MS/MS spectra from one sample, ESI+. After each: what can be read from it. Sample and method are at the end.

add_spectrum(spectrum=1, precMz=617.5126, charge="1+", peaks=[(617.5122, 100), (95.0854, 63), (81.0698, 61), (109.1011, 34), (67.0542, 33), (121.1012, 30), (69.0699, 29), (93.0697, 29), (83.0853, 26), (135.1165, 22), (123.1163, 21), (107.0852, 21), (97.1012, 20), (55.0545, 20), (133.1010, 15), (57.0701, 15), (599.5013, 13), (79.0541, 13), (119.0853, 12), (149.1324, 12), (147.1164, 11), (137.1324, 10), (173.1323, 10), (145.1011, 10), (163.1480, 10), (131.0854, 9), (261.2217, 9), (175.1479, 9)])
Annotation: Tentative composition C39H69O5+. RT 11.0 min.
Assigned peaks: 617.5122 = C39H69O5+ precursor; 599.5013 = C39H67O4+; 261.2217 = C18H29O+; 175.1479 = C13H19+; 173.1323 = C13H17+; 163.1480 = C12H19+; 149.1324 = C11H17+; 147.1164 = C11H15+; 145.1011 = C11H13+; 137.1324 = C10H17+; 135.1165 = C10H15+; 133.1010 = C10H13+; 131.0854 = C10H11+; 123.1163 = C9H15+; 119.0853 = C9H11+; 109.1011 = C8H13+; 107.0852 = C8H11+; 97.1012 = C7H13+; 95.0854 = C7H11+; 93.0697 = C7H9+; 83.0853 = C6H11+; 81.0698 = C6H9+; 79.0541 = C6H7+; 69.0699 = C5H9+; 67.0542 = C5H7+; 57.0701 = C4H9+; 55.0545 = C4H7+

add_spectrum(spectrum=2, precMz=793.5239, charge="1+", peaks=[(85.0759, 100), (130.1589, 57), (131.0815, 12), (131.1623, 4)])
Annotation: Low-mass fragments fit 131.0815 C5H11N2O2+, 130.1589 C8H20N+, 85.0759 C4H9N2+. RT 11.3 min.

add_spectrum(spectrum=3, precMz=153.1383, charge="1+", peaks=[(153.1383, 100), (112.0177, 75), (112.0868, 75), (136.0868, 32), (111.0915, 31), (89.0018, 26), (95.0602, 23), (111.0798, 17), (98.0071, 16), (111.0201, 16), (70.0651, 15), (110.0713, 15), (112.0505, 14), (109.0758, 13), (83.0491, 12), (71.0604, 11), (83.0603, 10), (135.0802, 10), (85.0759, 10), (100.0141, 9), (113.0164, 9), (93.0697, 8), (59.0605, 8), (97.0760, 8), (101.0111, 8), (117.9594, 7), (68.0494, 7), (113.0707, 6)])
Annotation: The ion is C9H17N2+. Another ion of the same compound would help confirm this. Some main peaks are unassigned, so the spectrum may be mixed. RT 11.4 min.

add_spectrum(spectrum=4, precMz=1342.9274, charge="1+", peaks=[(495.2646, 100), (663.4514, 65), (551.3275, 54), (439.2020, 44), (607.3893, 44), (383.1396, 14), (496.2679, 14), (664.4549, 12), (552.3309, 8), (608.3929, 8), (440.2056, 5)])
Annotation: Tentative composition C84H130NO8P2+. Another ion of the same compound would help confirm this. Some main peaks are unassigned, so the spectrum may be mixed. RT 11.4 min.

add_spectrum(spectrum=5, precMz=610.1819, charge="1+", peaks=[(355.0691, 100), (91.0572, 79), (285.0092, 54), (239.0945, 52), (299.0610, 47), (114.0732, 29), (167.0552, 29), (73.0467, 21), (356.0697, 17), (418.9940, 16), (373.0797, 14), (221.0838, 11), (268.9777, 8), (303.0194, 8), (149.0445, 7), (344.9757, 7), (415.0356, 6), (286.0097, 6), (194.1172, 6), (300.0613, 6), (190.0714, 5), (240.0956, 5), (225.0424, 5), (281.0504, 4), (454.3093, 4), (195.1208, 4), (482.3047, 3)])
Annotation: Likely siloxane background ion. RT 11.1 min.

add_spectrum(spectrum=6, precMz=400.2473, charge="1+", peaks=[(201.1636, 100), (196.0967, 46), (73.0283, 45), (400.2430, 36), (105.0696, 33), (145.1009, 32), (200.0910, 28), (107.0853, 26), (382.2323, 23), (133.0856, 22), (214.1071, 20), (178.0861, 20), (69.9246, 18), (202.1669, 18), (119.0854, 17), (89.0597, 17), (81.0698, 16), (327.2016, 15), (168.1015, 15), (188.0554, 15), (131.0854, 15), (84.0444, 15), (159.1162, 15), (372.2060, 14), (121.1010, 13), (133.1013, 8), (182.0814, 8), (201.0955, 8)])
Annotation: Ion C24H34NO4+, likely [M+H]+ of C24H33NO4; structure open. RT 11.0 min.
Assigned peaks: 400.2430 = C24H34NO4+ precursor; 214.1071 = C10H16NO4+; 201.1636 = C15H21+; 200.0910 = C9H14NO4+; 196.0967 = C10H14NO3+; 182.0814 = C9H12NO3+; 178.0861 = C10H12NO2+; 168.1015 = C9H14NO2+; 159.1162 = C12H15+; 145.1009 = C11H13+; 133.1013 = C10H13+; 131.0854 = C10H11+; 119.0854 = C9H11+; 107.0853 = C8H11+; 105.0696 = C8H9+; 84.0444 = C4H6NO+; 81.0698 = C6H9+; 73.0283 = C3H5O2+
Structure candidates for C24H33NO4 [M+H]+, most likely first: 0.30 CC=CC=CC1C=CC2CC(C)CCC2C1(C)C(=O)C1C(=O)NC(C(C)O)C1=O; 0.20 CC=CC=CC1C=CC2CC(C)CCC2C1(C)C(O)=C1C(=O)C(CO)N(C)C1=O; 0.50 none of these

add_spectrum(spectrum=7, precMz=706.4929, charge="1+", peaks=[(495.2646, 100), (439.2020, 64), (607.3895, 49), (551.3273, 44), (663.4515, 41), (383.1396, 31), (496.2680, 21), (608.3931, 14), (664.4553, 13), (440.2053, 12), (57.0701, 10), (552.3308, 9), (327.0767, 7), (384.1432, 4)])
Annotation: Low-mass fragments fit 57.0701 C4H9+. Ranked ion formulas (unconfirmed): C46H64N3O3+ 0.22. RT 11.2 min.

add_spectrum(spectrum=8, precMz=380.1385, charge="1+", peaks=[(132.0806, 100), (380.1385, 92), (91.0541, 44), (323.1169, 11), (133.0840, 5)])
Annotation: Likely Benzomalvin B, CN1C(=O)c2ccccc2-n2c(nc3ccccc3c2=O)C1=Cc1ccccc1 (C24H17N3O2, [M+H]+). RT 11.2 min.
Assigned peaks: 380.1385 = C24H18N3O2+ precursor; 323.1169 = C22H15N2O+; 132.0806 = C9H10N+; 91.0541 = C7H7+ benzyl/tropylium
Structure candidates for C24H17N3O2 [M+H]+, most likely first: 0.73 Benzomalvin B, CN1C(=O)c2ccccc2-n2c(nc3ccccc3c2=O)C1=Cc1ccccc1; 0.27 none of these

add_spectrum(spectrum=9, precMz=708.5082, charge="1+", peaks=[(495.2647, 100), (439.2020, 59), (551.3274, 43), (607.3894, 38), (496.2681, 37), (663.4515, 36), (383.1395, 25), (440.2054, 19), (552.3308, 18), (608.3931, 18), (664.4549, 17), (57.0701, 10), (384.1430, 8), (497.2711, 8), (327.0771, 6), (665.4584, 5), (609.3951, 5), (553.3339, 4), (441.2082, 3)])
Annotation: Losses from the precursor: C2H7N to 663.4515. Low-mass fragments fit 57.0701 C4H9+. RT 11.2 min.

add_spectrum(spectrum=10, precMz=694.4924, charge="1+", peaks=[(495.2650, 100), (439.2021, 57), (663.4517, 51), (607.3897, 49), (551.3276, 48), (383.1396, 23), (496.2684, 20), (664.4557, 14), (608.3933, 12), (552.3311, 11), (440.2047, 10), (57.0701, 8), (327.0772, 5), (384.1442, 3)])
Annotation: Losses from the precursor: CH5N to 663.4517. Low-mass fragments fit 57.0701 C4H9+. RT 11.2 min.

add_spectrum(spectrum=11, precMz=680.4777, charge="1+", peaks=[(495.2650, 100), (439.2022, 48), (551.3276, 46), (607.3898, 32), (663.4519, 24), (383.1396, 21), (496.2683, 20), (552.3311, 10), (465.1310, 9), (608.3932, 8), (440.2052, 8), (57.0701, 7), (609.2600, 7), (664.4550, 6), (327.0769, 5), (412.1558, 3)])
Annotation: Likely Tris(2,4-di-tert-butylphenyl)phosphate, CC(C)(C)c1ccc(OP(=O)(Oc2ccc(C(C)(C)C)cc2C(C)(C)C)Oc2ccc(C(C)(C)C)cc2C(C)(C)C)c(C(C)(C)C)c1 (C42H63O4P, [M+NH4]+). Class: Organic phosphoric acids and derivatives. RT 11.2 min.
Assigned peaks: 663.4519 = C42H64O4P+; 607.3898 = C38H56O4P+; 551.3276 = C34H48O4P+; 495.2650 = C30H40O4P+; 439.2022 = C26H32O4P+; 383.1396 = C22H24O4P+; 327.0769 = C18H16O4P+; 57.0701 = C4H9+
Structure candidates for C42H63O4P [M+NH4]+, most likely first: 0.86 Tris(2,4-di-tert-butylphenyl)phosphate, CC(C)(C)c1ccc(OP(=O)(Oc2ccc(C(C)(C)C)cc2C(C)(C)C)Oc2ccc(C(C)(C)C)cc2C(C)(C)C)c(C(C)(C)C)c1; 0.14 none of these

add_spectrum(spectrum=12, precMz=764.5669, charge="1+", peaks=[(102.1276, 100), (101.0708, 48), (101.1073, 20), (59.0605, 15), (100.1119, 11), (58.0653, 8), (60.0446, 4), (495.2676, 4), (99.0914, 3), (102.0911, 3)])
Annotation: Low-mass fragments fit 102.1276 C6H16N+, 101.1073 C5H13N2+, 101.0708 C4H9N2O+, 100.1119 C6H14N+, 59.0605 C2H7N2+, 58.0653 C3H8N+. RT 11.3 min.

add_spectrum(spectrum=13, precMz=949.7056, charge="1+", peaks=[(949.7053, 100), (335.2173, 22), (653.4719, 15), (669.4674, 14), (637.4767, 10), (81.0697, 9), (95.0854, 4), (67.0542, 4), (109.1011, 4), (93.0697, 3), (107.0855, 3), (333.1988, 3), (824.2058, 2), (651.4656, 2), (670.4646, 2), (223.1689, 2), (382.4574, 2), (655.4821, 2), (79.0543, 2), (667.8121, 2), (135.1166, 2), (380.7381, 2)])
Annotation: Low-mass fragments fit 135.1166 C10H15+, 109.1011 C8H13+, 107.0855 C8H11+, 95.0854 C7H11+, 93.0697 C7H9+, 81.0697 C6H9+, 79.0543 C6H7+, 67.0542 C5H7+. RT 11.2 min.

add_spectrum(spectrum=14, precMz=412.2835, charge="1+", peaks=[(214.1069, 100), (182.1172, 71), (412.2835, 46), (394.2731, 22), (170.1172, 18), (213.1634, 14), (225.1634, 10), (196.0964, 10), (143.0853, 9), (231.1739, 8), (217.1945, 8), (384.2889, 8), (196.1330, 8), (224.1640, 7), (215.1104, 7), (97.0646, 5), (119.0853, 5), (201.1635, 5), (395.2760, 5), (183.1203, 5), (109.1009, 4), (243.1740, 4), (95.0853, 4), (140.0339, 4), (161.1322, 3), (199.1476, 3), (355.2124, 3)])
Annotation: The ion is C26H38NO3+. Class: Prenol lipids. RT 11.0 min.
Assigned peaks: 412.2835 = C26H38NO3+ precursor; 394.2731 = C26H36NO2+; 384.2889 = C25H38NO2+; 243.1740 = C17H23O+; 231.1739 = C16H23O+; 225.1634 = C17H21+; 224.1640 = C13H22NO2+; 217.1945 = C16H25+; 213.1634 = C16H21+; 201.1635 = C15H21+; 196.1330 = C11H18NO2+; 196.0964 = C10H14NO3+; 182.1172 = C10H16NO2+; 170.1172 = C9H16NO2+; 143.0853 = C11H11+; 119.0853 = C9H11+; 109.1009 = C8H13+; 97.0646 = C6H9O+

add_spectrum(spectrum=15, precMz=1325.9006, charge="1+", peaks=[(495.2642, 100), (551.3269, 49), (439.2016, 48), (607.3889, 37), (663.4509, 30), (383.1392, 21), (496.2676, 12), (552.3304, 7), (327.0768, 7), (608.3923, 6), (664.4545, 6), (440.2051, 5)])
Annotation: Likely Tris(2,4-di-tert-butylphenyl)phosphate, CC(C)(C)c1ccc(OP(=O)(Oc2ccc(C(C)(C)C)cc2C(C)(C)C)Oc2ccc(C(C)(C)C)cc2C(C)(C)C)c(C(C)(C)C)c1 (C42H63O4P, [2M+H]+). Class: Organic phosphoric acids and derivatives. Another ion of the same compound would help confirm this. RT 11.2 min.
Assigned peaks: 383.1392 = C22H24O4P+; 327.0768 = C18H16O4P+

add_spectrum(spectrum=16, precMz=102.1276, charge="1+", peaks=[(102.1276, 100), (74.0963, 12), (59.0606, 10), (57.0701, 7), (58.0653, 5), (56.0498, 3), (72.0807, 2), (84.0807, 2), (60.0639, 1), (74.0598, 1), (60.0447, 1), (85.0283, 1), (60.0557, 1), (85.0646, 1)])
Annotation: Tentatively Triethylamine, CCN(CC)CC (C6H15N, [M+H]+). Class: Organonitrogen compounds. RT 11.1 min.
Assigned peaks: 102.1276 = C6H16N+ precursor; 74.0963 = C4H12N+; 72.0807 = C4H10N+; 58.0653 = C3H8N+; 57.0701 = C4H9+
Structure candidates for C6H15N [M+H]+, most likely first: 0.61 Triethylamine, CCN(CC)CC; 0.04 N,N-dimethylbutylamine, CCCCN(C)C; 0.03 hexylamine, CCCCCCN; 0.32 none of these

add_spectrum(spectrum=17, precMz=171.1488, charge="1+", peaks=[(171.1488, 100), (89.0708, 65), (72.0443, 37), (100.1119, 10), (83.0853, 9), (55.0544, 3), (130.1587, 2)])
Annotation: Ion C9H19N2O+, likely [M+H]+ of C9H18N2O; structure open. RT 11.4 min.
Assigned peaks: 171.1488 = C9H19N2O+ precursor; 100.1119 = C6H14N+; 89.0708 = C3H9N2O+; 83.0853 = C6H11+; 72.0443 = C3H6NO+; 55.0544 = C4H7+
Structure candidates for C9H18N2O [M+H]+, most likely first: 0.28 3-Cyclohexyl-1,1-dimethylurea, CN(C)C(=O)NC1CCCCC1; 0.72 none of these

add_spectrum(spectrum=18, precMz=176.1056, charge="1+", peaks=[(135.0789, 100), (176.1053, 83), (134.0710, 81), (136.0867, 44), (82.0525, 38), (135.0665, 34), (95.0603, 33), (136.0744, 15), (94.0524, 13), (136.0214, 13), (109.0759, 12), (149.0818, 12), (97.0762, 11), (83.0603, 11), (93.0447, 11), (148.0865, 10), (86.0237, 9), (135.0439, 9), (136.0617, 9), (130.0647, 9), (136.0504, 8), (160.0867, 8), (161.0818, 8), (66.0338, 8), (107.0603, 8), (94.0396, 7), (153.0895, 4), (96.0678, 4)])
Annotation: Low-mass fragments fit 161.0818 C8H9N4+, 160.0867 C9H10N3+, 149.0818 C7H9N4+, 148.0865 C8H10N3+, 136.0867 C7H10N3+, 135.0665 C6H7N4+, 134.0710 C7H8N3+, 130.0647 C9H8N+, 109.0759 C6H9N2+, 107.0603 C6H7N2+, 66.0338 C4H4N+. RT 11.1 min.

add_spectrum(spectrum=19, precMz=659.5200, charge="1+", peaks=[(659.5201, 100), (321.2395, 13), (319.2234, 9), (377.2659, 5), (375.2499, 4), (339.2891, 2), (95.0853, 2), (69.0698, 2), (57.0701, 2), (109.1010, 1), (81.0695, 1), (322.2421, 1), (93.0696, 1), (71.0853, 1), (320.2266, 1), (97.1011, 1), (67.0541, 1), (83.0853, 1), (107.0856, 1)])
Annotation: Ion C39H72NaO6+, likely [M+Na]+ of C39H72O6; structure open. RT 11.1 min.
Assigned peaks: 659.5201 = C39H72NaO6+ precursor; 377.2659 = C21H38NaO4+; 375.2499 = C21H36NaO4+; 339.2891 = C21H39O3+; 321.2395 = C18H34NaO3+; 319.2234 = C18H32NaO3+; 109.1010 = C8H13+; 97.1011 = C7H13+; 95.0853 = C7H11+; 93.0696 = C7H9+; 83.0853 = C6H11+; 81.0695 = C6H9+; 71.0853 = C5H11+; 69.0698 = C5H9+; 67.0541 = C5H7+; 57.0701 = C4H9+
Structure candidates for C39H72O6 [M+Na]+, most likely first: 0.06 CCCCCCC(O)CC=CCCCCCCCC(=O)OCCCOC(=O)CCCCCCCC=CCC(O)CCCCCC; 0.94 none of these

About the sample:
Species: Alternaria
Instrument: Q Exactive
Method: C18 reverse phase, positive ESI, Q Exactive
Material: fungal culture extract
Time: 3 weeks
Extract: ethyl acetate
Project: Chemical and Genetic Fungal Diversity
